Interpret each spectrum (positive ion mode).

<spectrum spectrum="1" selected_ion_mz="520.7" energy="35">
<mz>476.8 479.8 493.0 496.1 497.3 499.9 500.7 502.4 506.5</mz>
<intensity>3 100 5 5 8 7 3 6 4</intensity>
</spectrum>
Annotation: Likely inorganic or metal-containing ion. (p = 0.65) The spectrum may be mixed. Retention time: 105.3 min.

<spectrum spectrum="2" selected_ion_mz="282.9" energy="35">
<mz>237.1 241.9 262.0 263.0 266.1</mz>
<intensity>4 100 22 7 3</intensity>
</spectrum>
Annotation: Likely inorganic or metal-containing ion. (p = 0.65). Retention time: 105.3 min.

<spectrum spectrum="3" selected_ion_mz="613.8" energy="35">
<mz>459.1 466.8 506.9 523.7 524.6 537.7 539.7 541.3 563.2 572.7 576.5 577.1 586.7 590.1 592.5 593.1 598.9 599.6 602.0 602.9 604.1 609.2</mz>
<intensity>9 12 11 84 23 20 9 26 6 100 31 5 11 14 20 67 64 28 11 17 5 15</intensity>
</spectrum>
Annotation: Likely inorganic or metal-containing ion. (p = 0.65) The spectrum may be mixed. Retention time: 105.3 min.

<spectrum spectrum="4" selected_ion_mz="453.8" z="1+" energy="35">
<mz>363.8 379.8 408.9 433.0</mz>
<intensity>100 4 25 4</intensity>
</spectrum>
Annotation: Likely inorganic or metal-containing ion. (p = 0.65). Retention time: 105.3 min.

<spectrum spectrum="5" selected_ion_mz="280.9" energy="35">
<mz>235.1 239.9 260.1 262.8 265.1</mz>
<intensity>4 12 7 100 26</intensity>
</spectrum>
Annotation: Likely inorganic or metal-containing ion. This scan alone may not settle the call. (p = 0.78). Retention time: 105.4 min.

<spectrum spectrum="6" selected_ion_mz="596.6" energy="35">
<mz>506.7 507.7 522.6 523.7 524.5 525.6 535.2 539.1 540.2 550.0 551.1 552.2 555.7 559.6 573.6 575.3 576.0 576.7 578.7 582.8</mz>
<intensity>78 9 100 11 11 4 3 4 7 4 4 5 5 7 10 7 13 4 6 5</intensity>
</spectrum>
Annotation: Likely inorganic or metal-containing ion. (p = 0.65). Retention time: 105.4 min.

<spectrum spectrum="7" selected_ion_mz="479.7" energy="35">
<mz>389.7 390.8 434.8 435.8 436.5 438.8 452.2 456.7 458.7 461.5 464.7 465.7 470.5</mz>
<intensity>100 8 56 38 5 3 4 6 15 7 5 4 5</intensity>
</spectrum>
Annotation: Likely inorganic or metal-containing ion. (p = 0.65) The spectrum may be mixed. Retention time: 105.4 min.

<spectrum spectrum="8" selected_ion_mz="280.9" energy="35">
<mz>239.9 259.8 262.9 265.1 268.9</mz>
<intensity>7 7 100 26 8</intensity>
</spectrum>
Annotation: Likely inorganic or metal-containing ion. (p = 0.65). Retention time: 105.4 min.

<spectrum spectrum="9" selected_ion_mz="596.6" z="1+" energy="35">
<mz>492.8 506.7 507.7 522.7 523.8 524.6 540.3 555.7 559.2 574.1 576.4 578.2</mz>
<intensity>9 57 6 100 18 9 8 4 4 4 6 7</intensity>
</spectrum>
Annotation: Likely inorganic or metal-containing ion. (p = 0.65). Retention time: 105.4 min.

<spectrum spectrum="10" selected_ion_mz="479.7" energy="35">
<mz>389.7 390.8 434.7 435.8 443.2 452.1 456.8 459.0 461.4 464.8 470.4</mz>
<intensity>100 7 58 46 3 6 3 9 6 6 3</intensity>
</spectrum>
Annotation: Likely inorganic or metal-containing ion. (p = 0.65) The spectrum may be mixed. Retention time: 105.5 min.

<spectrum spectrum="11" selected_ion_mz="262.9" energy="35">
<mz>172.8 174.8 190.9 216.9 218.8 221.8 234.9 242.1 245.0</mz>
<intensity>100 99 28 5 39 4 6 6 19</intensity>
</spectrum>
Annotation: Likely inorganic or metal-containing ion. (p = 0.65). Retention time: 105.5 min.

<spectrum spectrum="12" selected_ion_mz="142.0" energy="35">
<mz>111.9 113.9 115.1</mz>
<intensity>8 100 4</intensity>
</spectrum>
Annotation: Likely inorganic or metal-containing ion. (p = 0.65). Retention time: 105.5 min.

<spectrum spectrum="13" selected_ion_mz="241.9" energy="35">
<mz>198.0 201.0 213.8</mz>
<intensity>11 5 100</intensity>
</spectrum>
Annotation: Likely inorganic or metal-containing ion. (p = 0.65) The spectrum may be mixed. Retention time: 105.5 min.

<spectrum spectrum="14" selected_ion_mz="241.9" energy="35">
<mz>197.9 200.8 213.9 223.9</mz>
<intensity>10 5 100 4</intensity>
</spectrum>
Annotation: Likely inorganic or metal-containing ion. (p = 0.65). Retention time: 105.6 min.

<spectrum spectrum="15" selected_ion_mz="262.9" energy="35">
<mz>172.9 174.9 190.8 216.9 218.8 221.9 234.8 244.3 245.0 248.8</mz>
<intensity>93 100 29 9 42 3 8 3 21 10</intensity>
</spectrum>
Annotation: Likely inorganic or metal-containing ion. (p = 0.65). Retention time: 105.6 min.

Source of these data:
Listed for the study as a whole: food metagenome, blank sample
Acquired on: LTQ-FT (Thermo Fisher Scientific)
Sample metadata: organism: food metagenome; food: Bread
Project: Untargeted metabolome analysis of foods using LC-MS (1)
